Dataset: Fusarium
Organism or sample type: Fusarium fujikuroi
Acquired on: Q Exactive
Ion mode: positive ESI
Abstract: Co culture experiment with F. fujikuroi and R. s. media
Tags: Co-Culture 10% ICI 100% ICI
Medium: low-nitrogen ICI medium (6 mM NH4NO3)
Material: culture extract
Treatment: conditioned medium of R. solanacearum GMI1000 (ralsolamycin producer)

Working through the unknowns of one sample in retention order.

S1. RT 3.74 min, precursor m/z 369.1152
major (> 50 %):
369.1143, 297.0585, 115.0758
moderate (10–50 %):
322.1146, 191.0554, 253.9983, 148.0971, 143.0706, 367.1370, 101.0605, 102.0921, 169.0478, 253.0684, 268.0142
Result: Low-mass fragments fit 148.0971 C6H14NO3+, 115.0758 C6H11O2+, 102.0921 C5H12NO+, 101.0605 C5H9O2+. No formula scored well. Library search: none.

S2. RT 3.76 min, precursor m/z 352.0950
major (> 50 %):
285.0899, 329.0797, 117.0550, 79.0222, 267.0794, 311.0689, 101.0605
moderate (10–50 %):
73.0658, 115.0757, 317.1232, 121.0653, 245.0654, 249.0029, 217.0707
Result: Low-mass fragments fit 117.0550 C5H9O3+, 115.0757 C6H11O2+, 101.0605 C5H9O2+, 73.0658 C4H9O+. No formula scored well. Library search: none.

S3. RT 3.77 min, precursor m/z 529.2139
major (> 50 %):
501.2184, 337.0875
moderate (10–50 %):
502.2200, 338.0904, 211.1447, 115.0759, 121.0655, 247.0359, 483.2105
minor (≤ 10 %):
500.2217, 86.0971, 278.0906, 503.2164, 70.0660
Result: Mass differences fit CH2O2 to 483.2105. Low-mass fragments fit 115.0759 C6H11O2+, 86.0971 C5H12N+, 70.0660 C4H8N+. No formula scored well. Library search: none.

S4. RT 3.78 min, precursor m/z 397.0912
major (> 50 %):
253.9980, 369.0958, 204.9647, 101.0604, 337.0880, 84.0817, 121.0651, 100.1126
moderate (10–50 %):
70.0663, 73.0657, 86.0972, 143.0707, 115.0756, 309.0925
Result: Low-mass fragments fit 143.0707 C7H11O3+, 101.0604 C5H9O2+, 100.1126 C6H14N+, 86.0972 C5H12N+, 84.0817 C5H10N+, 73.0657 C4H9O+. Commonly read as 86.0972 (leucine or isoleucine immonium), 84.0817 (lysine or pipecolate immonium), though other structures fit. Formula candidates: C13H21N2O10S+, score 0.45. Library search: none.

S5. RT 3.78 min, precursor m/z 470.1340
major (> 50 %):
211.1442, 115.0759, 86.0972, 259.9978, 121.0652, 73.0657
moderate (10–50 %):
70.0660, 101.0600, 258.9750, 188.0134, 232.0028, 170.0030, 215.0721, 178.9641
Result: Low-mass fragments fit 115.0759 C6H11O2+, 86.0972 C5H12N+, 73.0657 C4H9O+, 70.0660 C4H8N+. Commonly read as 70.0660 (proline immonium), though other structures fit. No formula scored well. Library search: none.

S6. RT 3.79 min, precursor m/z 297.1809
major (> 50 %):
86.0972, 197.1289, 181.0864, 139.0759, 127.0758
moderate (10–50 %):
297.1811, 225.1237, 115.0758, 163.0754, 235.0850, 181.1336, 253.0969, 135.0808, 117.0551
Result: Low-mass fragments fit 127.0758 C7H11O2+, 117.0551 C5H9O3+, 115.0758 C6H11O2+, 86.0972 C5H12N+. Commonly read as 86.0972 (leucine or isoleucine immonium), though other structures fit. Formula candidates: C15H25N2O4+, score 0.38. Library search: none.

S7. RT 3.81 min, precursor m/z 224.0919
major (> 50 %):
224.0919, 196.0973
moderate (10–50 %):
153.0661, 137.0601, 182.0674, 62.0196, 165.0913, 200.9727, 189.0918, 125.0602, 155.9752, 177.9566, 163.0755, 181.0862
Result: Likely formula C11H13NO4 ([M+H]+, ion C11H14NO4+).
Peak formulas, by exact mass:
- 224.0919 = C11H14NO4+ precursor
- 196.0973 = C10H14NO3+ loss of CO
- 181.0862 = C10H13O3+ loss of HNCO
- 165.0913 = C10H13O2+ loss of CHNO2
- 163.0755 = C10H11O2+ loss of CH3NO2
- 137.0601 = C8H9O2+ loss of C3H5NO2
- 125.0602 = C7H9O2+ loss of C4H5NO2

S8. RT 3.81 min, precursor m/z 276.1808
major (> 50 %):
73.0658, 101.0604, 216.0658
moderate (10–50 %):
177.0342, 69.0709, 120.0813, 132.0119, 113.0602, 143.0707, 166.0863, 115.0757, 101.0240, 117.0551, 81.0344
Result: Low-mass fragments fit 117.0551 C5H9O3+, 113.0602 C6H9O2+, 101.0604 C5H9O2+, 101.0240 C4H5O3+, 73.0658 C4H9O+, 69.0709 C5H9+. No formula scored well. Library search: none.

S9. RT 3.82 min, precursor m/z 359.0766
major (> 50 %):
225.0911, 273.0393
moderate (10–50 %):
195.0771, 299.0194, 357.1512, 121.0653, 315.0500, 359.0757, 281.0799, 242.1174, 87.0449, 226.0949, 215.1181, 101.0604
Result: Low-mass fragments fit 101.0604 C5H9O2+, 87.0449 C4H7O2+. No formula scored well. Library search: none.

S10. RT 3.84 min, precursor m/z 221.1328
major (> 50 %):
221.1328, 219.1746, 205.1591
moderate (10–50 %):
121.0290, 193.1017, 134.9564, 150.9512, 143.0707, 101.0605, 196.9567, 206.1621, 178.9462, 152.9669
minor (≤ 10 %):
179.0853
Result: Mass differences fit C2H4 to 193.1017. Low-mass fragments fit 101.0605 C5H9O2+. No formula scored well. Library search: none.

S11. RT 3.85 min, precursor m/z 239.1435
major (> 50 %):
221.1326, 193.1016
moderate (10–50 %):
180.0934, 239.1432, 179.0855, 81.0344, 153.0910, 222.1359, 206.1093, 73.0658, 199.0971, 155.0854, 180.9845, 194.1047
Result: Ion formula probably C17H19O+.
Peak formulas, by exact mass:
- 239.1432 = C17H19O+ precursor
- 221.1326 = C17H17+ loss of H2O
- 206.1093 = C16H14+•
- 193.1016 = C15H13+ loss of C2H6O
- 180.0934 = C14H12+•
- 179.0855 = C14H11+ loss of C3H8O
- 155.0854 = C12H11+ loss of C5H8O
- 81.0344 = C5H5O+
- 73.0658 = C4H9O+

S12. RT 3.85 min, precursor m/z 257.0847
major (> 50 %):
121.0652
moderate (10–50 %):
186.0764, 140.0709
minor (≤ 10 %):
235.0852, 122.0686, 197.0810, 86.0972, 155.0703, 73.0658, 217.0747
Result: No formula scored well. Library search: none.

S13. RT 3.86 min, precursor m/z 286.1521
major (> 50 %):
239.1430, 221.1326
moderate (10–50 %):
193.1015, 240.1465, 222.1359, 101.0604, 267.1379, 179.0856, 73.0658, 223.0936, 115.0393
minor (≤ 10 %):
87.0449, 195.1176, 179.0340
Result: Low-mass fragments fit 101.0604 C5H9O2+, 87.0449 C4H7O2+, 73.0658 C4H9O+. No formula scored well. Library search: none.

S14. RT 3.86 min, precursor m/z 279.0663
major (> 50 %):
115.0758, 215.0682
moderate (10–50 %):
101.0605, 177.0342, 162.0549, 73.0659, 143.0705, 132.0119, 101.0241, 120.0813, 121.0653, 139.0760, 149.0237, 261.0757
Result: Low-mass fragments fit 120.0813 C8H10N+, 115.0758 C6H11O2+, 101.0605 C5H9O2+, 101.0241 C4H5O3+, 73.0659 C4H9O+. Commonly read as 120.0813 (phenylalanine immonium), though other structures fit. No formula scored well. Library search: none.

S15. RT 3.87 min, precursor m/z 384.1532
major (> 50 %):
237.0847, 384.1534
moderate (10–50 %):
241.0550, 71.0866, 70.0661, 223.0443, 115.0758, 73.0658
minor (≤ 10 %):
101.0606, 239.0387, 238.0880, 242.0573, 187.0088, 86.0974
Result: Likely formula C18H23N3O5 ([M+Na]+, ion C18H23N3NaO5+). This ion alone may not settle the call.
Peak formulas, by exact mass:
- 384.1534 = C18H23N3NaO5+ precursor
- 237.0847 = C9H14N2NaO4+
- 115.0758 = C6H11O2+
- 101.0606 = C5H9O2+
- 86.0974 = C5H12N+
- 73.0658 = C4H9O+
- 71.0866 = C5H11+
- 70.0661 = C4H8N+

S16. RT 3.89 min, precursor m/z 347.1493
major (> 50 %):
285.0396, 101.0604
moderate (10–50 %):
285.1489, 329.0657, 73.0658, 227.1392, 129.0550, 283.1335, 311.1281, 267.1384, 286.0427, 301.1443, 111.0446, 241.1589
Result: Ion formula C19H23O6+; adduct and structure open.
Peak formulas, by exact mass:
- 311.1281 = C19H19O4+ loss of 2 H2O
- 301.1443 = C18H21O4+ loss of CH2O2
- 285.1489 = C18H21O3+ loss of CH2O3
- 283.1335 = C18H19O3+ loss of CH2O2 + H2O
- 267.1384 = C18H19O2+ loss of CH4O4
- 241.1589 = C17H21O+
- 129.0550 = C6H9O3+
- 111.0446 = C6H7O2+
- 101.0604 = C5H9O2+
- 73.0658 = C4H9O+

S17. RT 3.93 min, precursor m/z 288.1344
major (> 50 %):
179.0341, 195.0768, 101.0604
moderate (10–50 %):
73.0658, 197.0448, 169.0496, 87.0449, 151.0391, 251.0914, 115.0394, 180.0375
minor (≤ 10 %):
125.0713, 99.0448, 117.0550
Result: Low-mass fragments fit 115.0394 C5H7O3+, 101.0604 C5H9O2+, 99.0448 C5H7O2+, 87.0449 C4H7O2+, 73.0658 C4H9O+. No formula scored well. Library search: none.

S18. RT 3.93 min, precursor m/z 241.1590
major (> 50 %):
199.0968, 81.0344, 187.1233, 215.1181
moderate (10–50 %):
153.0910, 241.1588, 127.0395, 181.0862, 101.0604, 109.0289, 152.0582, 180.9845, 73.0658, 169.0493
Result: Low-mass fragments fit 81.0344 C5H5O+, 73.0658 C4H9O+. No formula scored well. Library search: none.

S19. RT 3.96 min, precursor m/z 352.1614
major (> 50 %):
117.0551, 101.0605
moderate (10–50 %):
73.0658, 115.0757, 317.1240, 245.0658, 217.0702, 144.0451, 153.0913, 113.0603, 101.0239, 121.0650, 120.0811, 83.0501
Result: Low-mass fragments fit 120.0811 C8H10N+, 117.0551 C5H9O3+, 115.0757 C6H11O2+, 113.0603 C6H9O2+, 101.0605 C5H9O2+, 101.0239 C4H5O3+, 83.0501 C5H7O+, 73.0658 C4H9O+. Formula candidates: C14H26NO9+, score 0.14. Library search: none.

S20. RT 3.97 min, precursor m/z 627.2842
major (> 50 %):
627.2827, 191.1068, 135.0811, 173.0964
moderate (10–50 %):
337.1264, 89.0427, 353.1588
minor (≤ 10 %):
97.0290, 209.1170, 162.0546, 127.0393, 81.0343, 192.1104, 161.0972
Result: Low-mass fragments fit 97.0290 C5H5O2+, 81.0343 C5H5O+. No formula scored well. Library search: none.

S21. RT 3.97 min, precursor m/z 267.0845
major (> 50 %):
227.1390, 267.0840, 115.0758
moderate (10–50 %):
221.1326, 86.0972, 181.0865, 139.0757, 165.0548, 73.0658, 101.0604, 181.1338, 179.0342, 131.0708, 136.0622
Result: Low-mass fragments fit 131.0708 C6H11O3+, 115.0758 C6H11O2+, 101.0604 C5H9O2+, 86.0972 C5H12N+, 73.0658 C4H9O+. Commonly read as 86.0972 (leucine or isoleucine immonium), though other structures fit. No formula scored well. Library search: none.

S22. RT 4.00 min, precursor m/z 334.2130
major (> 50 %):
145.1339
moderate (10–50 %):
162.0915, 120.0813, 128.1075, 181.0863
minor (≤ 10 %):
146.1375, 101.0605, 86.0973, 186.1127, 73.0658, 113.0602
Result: Formula candidates: C18H28N3O3+, score 0.72. If right, neutral C18H27N3O3, [M+H]+. Assuming C18H28N3O3+: assigned ions: 186.1127 C9H16NO3+, 181.0863 C10H13O3+, 162.0915 C10H12NO+, 145.1339 C7H17N2O+, 128.1075 C7H14NO+, 120.0813 C8H10N+, 113.0602 C6H9O2+, 101.0605 C5H9O2+, 86.0973 C5H12N+, 73.0658 C4H9O+. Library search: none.

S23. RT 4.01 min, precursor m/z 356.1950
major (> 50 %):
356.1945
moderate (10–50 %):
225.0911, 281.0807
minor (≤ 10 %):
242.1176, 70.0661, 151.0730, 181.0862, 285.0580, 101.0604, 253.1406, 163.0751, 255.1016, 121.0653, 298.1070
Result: Low-mass fragments fit 101.0604 C5H9O2+, 70.0661 C4H8N+. Commonly read as 70.0661 (proline immonium), though other structures fit. Formula candidates: C20H26N3O3+, score 0.11. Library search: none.

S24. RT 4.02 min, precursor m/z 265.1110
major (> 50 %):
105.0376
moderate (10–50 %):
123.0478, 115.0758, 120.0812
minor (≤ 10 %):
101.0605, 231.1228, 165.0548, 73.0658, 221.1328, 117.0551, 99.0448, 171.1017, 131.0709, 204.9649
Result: Low-mass fragments fit 120.0812 C8H10N+, 117.0551 C5H9O3+, 115.0758 C6H11O2+, 101.0605 C5H9O2+, 99.0448 C5H7O2+, 73.0658 C4H9O+. Formula candidates: C11H21O5S+, score 0.11. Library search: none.

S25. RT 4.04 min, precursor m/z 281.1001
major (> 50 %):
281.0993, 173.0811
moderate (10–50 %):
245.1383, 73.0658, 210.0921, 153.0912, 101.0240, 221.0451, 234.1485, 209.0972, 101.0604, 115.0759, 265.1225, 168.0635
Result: Low-mass fragments fit 115.0759 C6H11O2+, 101.0604 C5H9O2+, 101.0240 C4H5O3+, 73.0658 C4H9O+. No formula scored well. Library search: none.

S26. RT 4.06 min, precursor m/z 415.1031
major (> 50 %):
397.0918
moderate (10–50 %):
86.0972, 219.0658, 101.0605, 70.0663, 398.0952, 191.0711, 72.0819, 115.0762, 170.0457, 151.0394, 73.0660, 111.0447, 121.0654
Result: Low-mass fragments fit 115.0762 C6H11O2+, 111.0447 C6H7O2+, 101.0605 C5H9O2+, 86.0972 C5H12N+. Commonly read as 86.0972 (leucine or isoleucine immonium), though other structures fit. Formula candidates: C19H21ClN2NaO5+, score 0.12. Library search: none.

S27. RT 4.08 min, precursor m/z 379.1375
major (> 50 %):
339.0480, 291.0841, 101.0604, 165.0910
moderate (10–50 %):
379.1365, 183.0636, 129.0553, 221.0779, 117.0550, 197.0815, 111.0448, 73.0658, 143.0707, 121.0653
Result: Low-mass fragments fit 143.0707 C7H11O3+, 129.0553 C6H9O3+, 117.0550 C5H9O3+, 111.0448 C6H7O2+, 101.0604 C5H9O2+, 73.0658 C4H9O+. No formula scored well. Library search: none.

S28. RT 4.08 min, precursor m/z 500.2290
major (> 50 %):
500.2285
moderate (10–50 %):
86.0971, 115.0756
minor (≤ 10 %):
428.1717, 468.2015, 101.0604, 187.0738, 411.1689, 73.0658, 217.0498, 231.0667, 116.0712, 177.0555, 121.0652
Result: Low-mass fragments fit 116.0712 C5H10NO2+, 101.0604 C5H9O2+, 86.0971 C5H12N+, 73.0658 C4H9O+. Commonly read as 86.0971 (leucine or isoleucine immonium), though other structures fit. Formula candidates: C27H34NO8+, score 0.39. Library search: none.

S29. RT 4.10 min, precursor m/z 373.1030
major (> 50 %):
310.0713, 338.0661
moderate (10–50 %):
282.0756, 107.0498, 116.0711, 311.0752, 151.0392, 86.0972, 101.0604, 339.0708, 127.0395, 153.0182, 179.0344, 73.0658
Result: Mass differences fit H2O + NH3 to 338.0661. Formula candidates: C18H17N2O7+, score 0.59. If right, neutral C18H16N2O7, [M+H]+. Assuming C18H17N2O7+: fragment formulas: 338.0661 C18H12NO6+, 310.0713 C17H12NO5+, 282.0756 C16H12NO4+, 179.0344 C9H7O4+, 153.0182 C7H5O4+, 151.0392 C8H7O3+, 127.0395 C6H7O3+, 116.0711 C5H10NO2+, 107.0498 C7H7O+, 101.0604 C5H9O2+, 73.0658 C4H9O+. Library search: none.
